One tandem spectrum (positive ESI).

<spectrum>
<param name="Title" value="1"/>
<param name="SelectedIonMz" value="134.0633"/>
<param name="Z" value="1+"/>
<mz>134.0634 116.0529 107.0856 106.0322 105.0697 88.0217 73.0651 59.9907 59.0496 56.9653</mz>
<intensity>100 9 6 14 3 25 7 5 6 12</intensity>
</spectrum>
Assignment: Ion C5H12NOS+, likely [M+H]+ of C5H11NOS; structure open. Observed at 41 s.
Annotated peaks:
  59.0496 = C3H7O+ loss of C2H5NS
  59.9907 = CH2NS+ loss of C4H10O
  73.0651 = C4H9O+ loss of CH3NS
  88.0217 = C3H6NS+ loss of C2H6O
  106.0322 = C3H8NOS+ loss of C2H4
  116.0529 = C5H10NS+ loss of H2O
  134.0634 = C5H12NOS+ precursor

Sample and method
Sample origin: Homo sapiens
Instrument: Q Exactive
This injection: extract: ethanol-water (9:1); method: C18 positive ESI, Q Exactive; material: vagina; clinical group: healthy
Data set: Amerindians UrbanizationGradient
Tags: feces, urine, skin, urban
